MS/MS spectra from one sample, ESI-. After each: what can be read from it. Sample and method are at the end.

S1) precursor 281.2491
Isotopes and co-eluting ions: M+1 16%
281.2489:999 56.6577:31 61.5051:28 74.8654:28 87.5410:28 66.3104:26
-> Ion formula C18H33O2-; adduct and structure open. A better scan would help confirm this. It comes off at 3.7 min. Energy setting: 30.

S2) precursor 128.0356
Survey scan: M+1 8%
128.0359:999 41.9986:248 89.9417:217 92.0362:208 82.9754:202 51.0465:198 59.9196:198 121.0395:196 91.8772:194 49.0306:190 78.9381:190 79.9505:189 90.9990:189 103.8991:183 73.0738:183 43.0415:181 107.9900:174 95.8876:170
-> Ion formula C5H6NO3-; adduct and structure open. Much of the strong signal is not assigned to this ion. It comes off at 3.7 min. Energy setting: 30.

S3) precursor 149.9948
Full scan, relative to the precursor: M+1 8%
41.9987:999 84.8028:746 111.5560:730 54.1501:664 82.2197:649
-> Best ion formula, uncertain: C5N3O3-. A better scan would help confirm this. Much of the strong signal is not assigned to this ion. It comes off at 3.7 min. Energy setting: 30.

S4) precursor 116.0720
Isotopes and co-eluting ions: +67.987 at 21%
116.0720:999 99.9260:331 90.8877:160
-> Ion formula C5H10NO2-; adduct and structure open. A better scan would help confirm this. It comes off at 3.7 min. Energy setting: 30.

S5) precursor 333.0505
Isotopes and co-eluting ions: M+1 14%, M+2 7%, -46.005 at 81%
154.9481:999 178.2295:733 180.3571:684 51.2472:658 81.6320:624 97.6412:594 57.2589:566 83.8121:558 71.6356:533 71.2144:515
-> Likely inorganic or metal-containing ion. A better scan would help confirm this. Estimated probability 0.78. It comes off at 3.7 min. Energy setting: 30.

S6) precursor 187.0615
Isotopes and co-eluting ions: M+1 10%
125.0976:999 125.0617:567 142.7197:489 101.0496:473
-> Best ion formula, uncertain: C8H11O5-. Much of the strong signal is not assigned to this ion. It comes off at 3.8 min. Energy setting: 30.

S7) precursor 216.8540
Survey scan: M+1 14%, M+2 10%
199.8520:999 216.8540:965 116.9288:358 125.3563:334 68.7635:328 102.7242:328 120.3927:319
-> Likely inorganic or metal-containing ion. Estimated probability 0.80. It comes off at 3.8 min. Energy setting: 30.

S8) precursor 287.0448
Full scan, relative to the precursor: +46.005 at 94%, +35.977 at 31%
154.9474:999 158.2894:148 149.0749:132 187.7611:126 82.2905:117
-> Likely inorganic or metal-containing ion. A better scan would help confirm this. Estimated probability 0.78. It comes off at 3.8 min. Energy setting: 30.

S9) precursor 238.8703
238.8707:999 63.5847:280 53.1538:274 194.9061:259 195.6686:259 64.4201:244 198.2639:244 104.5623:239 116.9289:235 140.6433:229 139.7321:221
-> Likely inorganic or metal-containing ion. A better scan would help confirm this. Estimated probability 0.78. The spectrum may be mixed. It comes off at 3.8 min. Energy setting: 30.

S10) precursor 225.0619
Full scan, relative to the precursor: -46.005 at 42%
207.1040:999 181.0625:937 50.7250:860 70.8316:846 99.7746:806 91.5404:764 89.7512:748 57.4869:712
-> Ion formula C7H13O8-; adduct and structure open. A better scan would help confirm this. Much of the strong signal is not assigned to this ion. It comes off at 3.8 min. Energy setting: 30.

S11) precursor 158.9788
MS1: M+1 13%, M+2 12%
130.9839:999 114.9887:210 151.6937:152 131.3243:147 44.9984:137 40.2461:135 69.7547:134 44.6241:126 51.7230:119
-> Probably not a sample metabolite as such: magnesium adduct ion, MgC3H3O6-. Estimated probability 0.86. It comes off at 3.8 min. Energy setting: 30.

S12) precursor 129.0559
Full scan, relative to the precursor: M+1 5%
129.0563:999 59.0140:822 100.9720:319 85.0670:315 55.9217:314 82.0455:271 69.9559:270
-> Ion formula C6H9O3-; adduct and structure open. It comes off at 3.8 min. Energy setting: 30.

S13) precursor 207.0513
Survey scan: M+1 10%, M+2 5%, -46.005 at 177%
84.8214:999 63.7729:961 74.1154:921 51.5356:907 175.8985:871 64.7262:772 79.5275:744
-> Ion formula C7H11O7-; adduct and structure open. A better scan would help confirm this. Much of the strong signal is not assigned to this ion. It comes off at 3.8 min. Energy setting: 30.

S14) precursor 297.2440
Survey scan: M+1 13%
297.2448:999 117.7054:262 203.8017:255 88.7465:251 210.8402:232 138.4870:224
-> Best ion formula, uncertain: C18H33O3-. A better scan would help confirm this. Much of the strong signal is not assigned to this ion. It comes off at 3.8 min. Energy setting: 30.

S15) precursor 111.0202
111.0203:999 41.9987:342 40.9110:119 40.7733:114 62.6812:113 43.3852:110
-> Ion formula C4H3N2O2-; adduct and structure open. A better scan would help confirm this. It comes off at 3.8 min. Energy setting: 30.

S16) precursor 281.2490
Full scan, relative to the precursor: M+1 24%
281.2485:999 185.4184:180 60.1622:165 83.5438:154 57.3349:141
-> Best ion formula, uncertain: C18H33O2-. A better scan would help confirm this. It comes off at 3.8 min. Energy setting: 30.

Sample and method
MS platform: Thermo Orbitrap Exploris 120
Preparation in this study: Milk culture extracted with methanol and methyl tert-butyl ether, filtered 0.22 um; reversed-phase UHPLC (HSS T3) on Orbitrap, full scan m/z 70-1050, positive and negative ESI; Compound Discoverer.
Material: sterilized milk culture
Group: psychrophile
Strain: isolate D73
Treatment: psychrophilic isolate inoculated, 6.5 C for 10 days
Method: negative ion mode
Study: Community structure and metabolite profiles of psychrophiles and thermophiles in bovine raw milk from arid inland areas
